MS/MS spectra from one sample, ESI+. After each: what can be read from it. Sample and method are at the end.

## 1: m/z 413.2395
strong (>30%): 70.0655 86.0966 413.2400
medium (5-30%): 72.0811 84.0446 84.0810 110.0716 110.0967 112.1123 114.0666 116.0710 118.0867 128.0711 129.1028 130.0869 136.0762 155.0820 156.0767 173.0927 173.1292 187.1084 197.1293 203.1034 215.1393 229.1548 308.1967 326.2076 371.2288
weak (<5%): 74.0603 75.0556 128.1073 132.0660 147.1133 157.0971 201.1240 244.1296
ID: Losses from the precursor: C2H2O to 371.2288. Candidate ion formulas, none certain: C19H33N4O6+ 0.51. If right, neutral C19H32N4O6, [M+H]+. If C19H33N4O6+: fragment formulas: 371.2288 C17H31N4O5+, 326.2076 C16H28N3O4+, 308.1967 C16H26N3O3+, 244.1296 C10H18N3O4+, 229.1548 C11H21N2O3+, 215.1393 C10H19N2O3+, 203.1034 C8H15N2O4+, 201.1240 C9H17N2O3+, 197.1293 C10H17N2O2+, 187.1084 C8H15N2O3+, 173.1292 C8H17N2O2+, 173.0927 C7H13N2O3+, 156.0767 C6H10N3O2+, 155.0820 C7H11N2O2+, 147.1133 C6H15N2O2+, 136.0762 C8H10NO+, 130.0869 C6H12NO2+, 129.1028 C6H13N2O+, 128.0711 C6H10NO2+, 118.0867 C5H12NO2+, 116.0710 C5H10NO2+, 114.0666 C4H8N3O+, 112.1123 C7H14N+, 110.0967 C7H12N+, 110.0716 C5H8N3+, 86.0966 C5H12N+, 84.0810 C5H10N+, 84.0446 C4H6NO+, 75.0556 C2H7N2O+, 74.0603 C3H8NO+, 72.0811 C4H10N+, 70.0655 C4H8N+. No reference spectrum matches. Retention time: 76 s.

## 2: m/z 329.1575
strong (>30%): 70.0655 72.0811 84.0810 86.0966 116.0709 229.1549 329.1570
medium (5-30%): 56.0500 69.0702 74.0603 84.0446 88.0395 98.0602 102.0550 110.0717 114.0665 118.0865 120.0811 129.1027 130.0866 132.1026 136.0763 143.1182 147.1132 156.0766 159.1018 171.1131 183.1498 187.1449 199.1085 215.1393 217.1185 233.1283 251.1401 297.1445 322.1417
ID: Fragments with one fitting formula: 171.1131 C8H15N2O2+, 159.1018 C8H15O3+, 156.0766 C6H10N3O2+, 147.1132 C6H15N2O2+, 143.1182 C7H15N2O+, 136.0763 C8H10NO+, 132.1026 C6H14NO2+, 130.0866 C6H12NO2+, 129.1027 C6H13N2O+, 120.0811 C8H10N+, 118.0865 C5H12NO2+, 116.0709 C5H10NO2+, 114.0665 C4H8N3O+, 110.0717 C5H8N3+, 102.0550 C4H8NO2+, 98.0602 C5H8NO+, 88.0395 C3H6NO2+, 86.0966 C5H12N+, 84.0810 C5H10N+, 84.0446 C4H6NO+, 74.0603 C3H8NO+, 72.0811 C4H10N+, 70.0655 C4H8N+, 69.0702 C5H9+, 56.0500 C3H6N+. Candidate ion formulas, none certain: C12H21N6O5+ 0.18. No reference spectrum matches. Retention time: 81 s.

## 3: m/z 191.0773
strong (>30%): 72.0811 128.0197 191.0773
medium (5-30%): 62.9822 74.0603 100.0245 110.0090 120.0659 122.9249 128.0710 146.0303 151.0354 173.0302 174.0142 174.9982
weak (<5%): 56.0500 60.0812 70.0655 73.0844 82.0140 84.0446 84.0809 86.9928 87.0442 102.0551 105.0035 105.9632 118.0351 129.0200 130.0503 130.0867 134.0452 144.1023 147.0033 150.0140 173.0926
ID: Fragments with one fitting formula: 128.0710 C6H10NO2+, 120.0659 C4H10NO3+. No formula scored well. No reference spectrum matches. Retention time: 15 s.

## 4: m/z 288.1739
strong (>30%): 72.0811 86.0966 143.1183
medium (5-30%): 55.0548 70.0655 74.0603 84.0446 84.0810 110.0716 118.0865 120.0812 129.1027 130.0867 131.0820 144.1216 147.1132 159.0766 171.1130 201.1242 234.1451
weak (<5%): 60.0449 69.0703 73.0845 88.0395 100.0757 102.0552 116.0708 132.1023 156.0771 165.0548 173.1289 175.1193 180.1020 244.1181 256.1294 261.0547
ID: Fragments with one fitting formula: 171.1130 C8H15N2O2+, 147.1132 C6H15N2O2+, 143.1183 C7H15N2O+, 131.0820 C5H11N2O2+, 130.0867 C6H12NO2+, 129.1027 C6H13N2O+, 120.0812 C8H10N+, 118.0865 C5H12NO2+, 110.0716 C5H8N3+, 86.0966 C5H12N+, 84.0810 C5H10N+, 84.0446 C4H6NO+, 74.0603 C3H8NO+, 72.0811 C4H10N+, 70.0655 C4H8N+, 55.0548 C4H7+. Candidate ion formulas, none certain: C13H26N3O2S+ 0.33. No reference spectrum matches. Retention time: 58 s.

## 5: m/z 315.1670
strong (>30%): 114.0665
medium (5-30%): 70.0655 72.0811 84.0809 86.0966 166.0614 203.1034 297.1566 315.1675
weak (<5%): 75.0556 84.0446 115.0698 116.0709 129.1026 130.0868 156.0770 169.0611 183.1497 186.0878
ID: Best ion formula, uncertain: C13H23N4O5+. This spectrum alone may not be enough to confirm it. (p = 0.68). Retention time: 42 s.
Fragment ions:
- m/z 315.1675 C13H23N4O5+ (precursor)
- m/z 297.1566 C13H21N4O4+
- m/z 203.1034 C8H15N2O4+
- m/z 166.0614 C7H8N3O2+
- m/z 114.0665 C4H8N3O+
- m/z 86.0966 C5H12N+
- m/z 84.0809 C5H10N+
- m/z 75.0556 C2H7N2O+
- m/z 72.0811 C4H10N+
- m/z 70.0655 C4H8N+

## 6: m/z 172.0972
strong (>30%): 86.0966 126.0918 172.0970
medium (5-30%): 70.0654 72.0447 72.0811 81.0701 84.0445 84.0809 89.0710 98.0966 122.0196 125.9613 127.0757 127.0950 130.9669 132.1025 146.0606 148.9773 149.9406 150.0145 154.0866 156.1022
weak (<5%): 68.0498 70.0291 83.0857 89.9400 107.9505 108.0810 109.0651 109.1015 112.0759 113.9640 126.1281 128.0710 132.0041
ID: Likely formula C8H13NO3 ([M+H]+, ion C8H14NO3+). (p = 0.78). Retention time: 89 s.
Fragment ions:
- m/z 172.0970 C8H14NO3+ (precursor)
- m/z 154.0866 C8H12NO2+
- m/z 128.0710 C6H10NO2+
- m/z 127.0757 C7H11O2+
- m/z 126.0918 C7H12NO+
- m/z 112.0759 C6H10NO+
- m/z 109.0651 C7H9O+
- m/z 108.0810 C7H10N+
- m/z 98.0966 C6H12N+
- m/z 86.0966 C5H12N+
- m/z 84.0809 C5H10N+
- m/z 84.0445 C4H6NO+
- m/z 83.0857 C6H11+
- m/z 81.0701 C6H9+
- m/z 72.0811 C4H10N+
- m/z 72.0447 C3H6NO+
- m/z 70.0654 C4H8N+
- m/z 70.0291 C3H4NO+

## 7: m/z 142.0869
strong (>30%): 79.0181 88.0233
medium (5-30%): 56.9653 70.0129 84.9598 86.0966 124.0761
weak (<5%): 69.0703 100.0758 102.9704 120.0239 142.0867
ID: Fragments with one fitting formula: 124.0761 C7H10NO+, 86.0966 C5H12N+. No formula scored well. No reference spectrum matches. Retention time: 36 s.

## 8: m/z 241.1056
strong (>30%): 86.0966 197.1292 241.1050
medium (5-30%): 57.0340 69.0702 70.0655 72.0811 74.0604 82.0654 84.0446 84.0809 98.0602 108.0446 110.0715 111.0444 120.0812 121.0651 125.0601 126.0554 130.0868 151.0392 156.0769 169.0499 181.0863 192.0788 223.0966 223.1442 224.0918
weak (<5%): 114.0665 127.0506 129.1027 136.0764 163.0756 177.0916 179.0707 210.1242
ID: Losses from the precursor: H2O to 223.0966. Fragments with one fitting formula: 169.0499 C8H9O4+, 156.0769 C6H10N3O2+, 136.0764 C8H10NO+, 130.0868 C6H12NO2+, 129.1027 C6H13N2O+, 125.0601 C7H9O2+, 121.0651 C8H9O+, 120.0812 C8H10N+, 114.0665 C4H8N3O+, 111.0444 C6H7O2+, 110.0715 C5H8N3+, 108.0446 C6H6NO+, 98.0602 C5H8NO+, 86.0966 C5H12N+, 84.0809 C5H10N+, 84.0446 C4H6NO+, 82.0654 C5H8N+, 74.0604 C3H8NO+, 72.0811 C4H10N+, 70.0655 C4H8N+, 69.0702 C5H9+, 57.0340 C3H5O+. No formula scored well. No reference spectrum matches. Retention time: 87 s.

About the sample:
Species: Mus musculus
Mass spectrometer: Q-Exactive
Material: feces
Genotype: Apoe knockout
Study: ApoEKO IHC mousegut
Accession: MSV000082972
